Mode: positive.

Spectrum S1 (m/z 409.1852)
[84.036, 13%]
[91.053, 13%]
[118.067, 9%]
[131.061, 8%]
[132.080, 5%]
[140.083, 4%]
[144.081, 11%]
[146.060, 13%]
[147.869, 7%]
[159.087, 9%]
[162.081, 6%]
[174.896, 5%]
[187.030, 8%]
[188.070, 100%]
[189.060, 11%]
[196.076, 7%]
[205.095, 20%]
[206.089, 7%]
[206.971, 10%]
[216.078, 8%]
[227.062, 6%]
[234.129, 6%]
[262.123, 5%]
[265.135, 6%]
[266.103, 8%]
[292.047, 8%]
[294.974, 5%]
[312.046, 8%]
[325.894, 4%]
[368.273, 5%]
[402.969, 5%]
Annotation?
Likely formula C22H24N4O4 ([M+H]+, ion C22H25N4O4+). (p = 0.80). Eluted at 0.9 min.
Peaks: 205.095 = C11H13N2O2+; 189.060 = C5H9N4O4+; 188.070 = C11H10NO2+; 159.087 = C5H11N4O2+; 132.080 = C9H10N+; 91.053 = C7H7+

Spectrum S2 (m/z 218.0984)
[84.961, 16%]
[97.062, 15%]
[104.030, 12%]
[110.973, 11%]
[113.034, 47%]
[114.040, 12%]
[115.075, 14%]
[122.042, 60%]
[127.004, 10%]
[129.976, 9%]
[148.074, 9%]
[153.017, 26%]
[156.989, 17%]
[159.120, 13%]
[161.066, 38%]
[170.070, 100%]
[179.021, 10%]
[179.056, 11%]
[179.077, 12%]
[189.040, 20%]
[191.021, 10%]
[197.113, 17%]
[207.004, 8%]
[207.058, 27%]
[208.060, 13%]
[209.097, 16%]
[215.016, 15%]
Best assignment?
Formula: undetermined. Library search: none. Eluted at 2.0 min.

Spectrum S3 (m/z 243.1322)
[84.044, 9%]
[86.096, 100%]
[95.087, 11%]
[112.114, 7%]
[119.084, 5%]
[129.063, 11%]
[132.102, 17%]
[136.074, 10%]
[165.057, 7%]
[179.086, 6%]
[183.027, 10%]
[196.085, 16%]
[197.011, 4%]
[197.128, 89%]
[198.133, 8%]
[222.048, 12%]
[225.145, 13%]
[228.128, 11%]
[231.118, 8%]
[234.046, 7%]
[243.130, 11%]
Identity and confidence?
Likely formula C11H18N2O4 ([M+H]+, ion C11H19N2O4+). Class: Carboxylic acids and derivatives. This scan alone may not settle the call. (p = 0.71). Eluted at 2.2 min.
Ranked candidates for C11H18N2O4 [M+H]+: Pyroglutamylleucine, CC(C)CC(NC(=O)C1CCC(=O)N1)C(=O)O: 0.17; PyroglutamylIsoleucine, CCC(C)C(NC(=O)C1CCC(=O)N1)C(=O)O: 0.09; 2-[(5-oxopyrrolidine-2-carbonyl)amino]hexanoic acid, CCCCC(NC(=O)C1CCC(=O)N1)C(=O)O: 0.03; not listed: 0.71
Peaks: 243.130 = C11H19N2O4+ (precursor); 197.128 = C10H17N2O2+; 136.074 = C8H10NO+; 119.084 = C9H11+; 86.096 = C5H12N+; 84.044 = C4H6NO+

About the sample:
Species: Homo sapiens
Acquired on: maXis
Sample metadata: extract: methanol-water (1:1); clinical group: healthy; method: reverse phase C18, ESI positive, maXis II; material: feces
Title: twin study
